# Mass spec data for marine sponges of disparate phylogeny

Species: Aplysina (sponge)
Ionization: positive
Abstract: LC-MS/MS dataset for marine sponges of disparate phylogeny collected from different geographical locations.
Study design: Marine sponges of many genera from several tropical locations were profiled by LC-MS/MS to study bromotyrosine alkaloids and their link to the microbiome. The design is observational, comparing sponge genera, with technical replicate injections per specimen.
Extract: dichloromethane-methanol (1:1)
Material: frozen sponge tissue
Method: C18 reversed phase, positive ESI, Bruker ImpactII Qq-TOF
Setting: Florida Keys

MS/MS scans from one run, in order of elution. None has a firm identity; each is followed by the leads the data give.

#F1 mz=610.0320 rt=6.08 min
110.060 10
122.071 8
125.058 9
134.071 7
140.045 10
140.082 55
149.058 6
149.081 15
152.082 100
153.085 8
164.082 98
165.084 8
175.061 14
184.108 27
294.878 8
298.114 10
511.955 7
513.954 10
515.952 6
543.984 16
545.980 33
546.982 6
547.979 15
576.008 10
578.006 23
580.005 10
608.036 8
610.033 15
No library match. No confident formula. Neutral losses: CH4O to 578.006. Low-mass fragments fit 152.082 C7H10N3O+, 140.082 C6H10N3O+, 140.045 C5H6N3O2+, 134.071 C7H8N3+, 110.060 C6H8NO+.

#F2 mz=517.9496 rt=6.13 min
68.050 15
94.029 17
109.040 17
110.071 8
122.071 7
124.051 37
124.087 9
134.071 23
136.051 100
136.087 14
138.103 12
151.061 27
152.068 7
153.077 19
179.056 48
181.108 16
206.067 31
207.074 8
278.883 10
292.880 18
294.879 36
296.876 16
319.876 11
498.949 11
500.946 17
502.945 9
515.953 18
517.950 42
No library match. No confident formula. Low-mass fragments fit 153.077 C6H9N4O+, 151.061 C6H7N4O+, 138.103 C7H12N3+, 136.087 C7H10N3+, 134.071 C7H8N3+, 124.087 C6H10N3+, 124.051 C5H6N3O+, 110.071 C5H8N3+, 109.040 C5H5N2O+, 94.029 C5H4NO+, 68.050 C4H6N+.

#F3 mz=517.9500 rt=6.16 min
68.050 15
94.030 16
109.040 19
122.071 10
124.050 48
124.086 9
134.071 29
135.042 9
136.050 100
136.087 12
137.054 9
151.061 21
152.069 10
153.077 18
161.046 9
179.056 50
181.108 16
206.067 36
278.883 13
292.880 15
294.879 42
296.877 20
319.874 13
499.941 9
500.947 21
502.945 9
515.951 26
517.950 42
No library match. No confident formula. Low-mass fragments fit 153.077 C6H9N4O+, 136.087 C7H10N3+, 134.071 C7H8N3+, 124.086 C6H10N3+, 124.050 C5H6N3O+, 122.071 C6H8N3+, 109.040 C5H5N2O+, 68.050 C4H6N+.

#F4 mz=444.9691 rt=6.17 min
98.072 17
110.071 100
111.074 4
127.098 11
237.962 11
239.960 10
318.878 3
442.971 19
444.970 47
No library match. No confident formula. Low-mass fragments fit 127.098 C5H11N4+, 110.071 C5H8N3+, 98.072 C4H8N3+.

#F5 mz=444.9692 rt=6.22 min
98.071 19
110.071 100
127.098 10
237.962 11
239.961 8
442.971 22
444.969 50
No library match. No confident formula. Low-mass fragments fit 127.098 C5H11N4+, 110.071 C5H8N3+, 98.071 C4H8N3+.

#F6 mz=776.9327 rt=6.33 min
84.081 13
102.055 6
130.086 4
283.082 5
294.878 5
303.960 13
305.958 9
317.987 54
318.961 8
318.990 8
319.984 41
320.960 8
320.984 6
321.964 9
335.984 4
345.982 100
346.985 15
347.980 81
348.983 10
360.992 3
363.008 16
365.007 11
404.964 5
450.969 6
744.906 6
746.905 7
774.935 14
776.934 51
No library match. No confident formula. Low-mass fragments fit 102.055 C4H8NO2+, 84.081 C5H10N+.

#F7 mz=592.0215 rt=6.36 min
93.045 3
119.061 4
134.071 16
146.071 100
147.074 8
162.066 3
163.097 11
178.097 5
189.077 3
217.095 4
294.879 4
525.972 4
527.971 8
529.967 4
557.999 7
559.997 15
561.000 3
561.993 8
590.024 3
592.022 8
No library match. No confident formula. Neutral losses: CH4O to 559.997. Low-mass fragments fit 146.071 C8H8N3+, 134.071 C7H8N3+.

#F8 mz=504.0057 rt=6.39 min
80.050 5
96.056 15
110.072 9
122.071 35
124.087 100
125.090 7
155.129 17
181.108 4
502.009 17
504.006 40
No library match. No confident formula. Low-mass fragments fit 155.129 C7H15N4+, 124.087 C6H10N3+, 122.071 C6H8N3+, 110.072 C5H8N3+, 96.056 C4H6N3+.

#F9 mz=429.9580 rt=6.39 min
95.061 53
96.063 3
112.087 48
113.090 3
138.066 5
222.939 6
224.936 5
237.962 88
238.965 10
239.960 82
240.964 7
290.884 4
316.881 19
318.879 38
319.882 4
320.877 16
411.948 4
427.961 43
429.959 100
Reads as inorganic or metal-containing ion. (p = 0.80)

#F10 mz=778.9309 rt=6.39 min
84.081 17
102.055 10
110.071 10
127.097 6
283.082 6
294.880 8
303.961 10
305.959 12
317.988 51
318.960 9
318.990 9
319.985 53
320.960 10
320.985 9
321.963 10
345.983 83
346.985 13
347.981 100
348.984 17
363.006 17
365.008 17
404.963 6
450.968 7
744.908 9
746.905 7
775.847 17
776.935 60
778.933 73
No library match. No confident formula. Low-mass fragments fit 127.097 C5H11N4+, 110.071 C5H8N3+, 102.055 C4H8NO2+, 84.081 C5H10N+.

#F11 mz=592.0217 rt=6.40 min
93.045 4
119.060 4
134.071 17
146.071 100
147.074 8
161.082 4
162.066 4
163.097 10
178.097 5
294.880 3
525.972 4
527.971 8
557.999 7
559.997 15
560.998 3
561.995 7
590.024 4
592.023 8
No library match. No confident formula. Neutral losses: CH4O to 559.997. Low-mass fragments fit 146.071 C8H8N3+, 134.071 C7H8N3+.

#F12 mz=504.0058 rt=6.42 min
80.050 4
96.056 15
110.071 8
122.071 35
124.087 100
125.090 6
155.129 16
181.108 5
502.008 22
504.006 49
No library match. No confident formula. Low-mass fragments fit 155.129 C7H15N4+, 124.087 C6H10N3+, 122.071 C6H8N3+, 110.071 C5H8N3+, 96.056 C4H6N3+.

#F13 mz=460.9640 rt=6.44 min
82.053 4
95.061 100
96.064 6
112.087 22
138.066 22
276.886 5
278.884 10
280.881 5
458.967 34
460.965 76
Reads as inorganic or metal-containing ion. A better scan would help confirm this. (p = 0.75)

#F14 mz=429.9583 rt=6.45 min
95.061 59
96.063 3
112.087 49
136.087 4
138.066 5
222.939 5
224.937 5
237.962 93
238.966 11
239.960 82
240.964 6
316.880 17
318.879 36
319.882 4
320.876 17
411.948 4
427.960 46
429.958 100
Reads as inorganic or metal-containing ion. (p = 0.80)

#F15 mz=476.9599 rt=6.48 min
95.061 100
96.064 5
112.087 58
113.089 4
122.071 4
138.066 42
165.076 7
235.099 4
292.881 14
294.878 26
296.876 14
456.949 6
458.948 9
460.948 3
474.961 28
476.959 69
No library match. No confident formula. Low-mass fragments fit 138.066 C6H8N3O+, 112.087 C5H10N3+, 95.061 C5H7N2+.
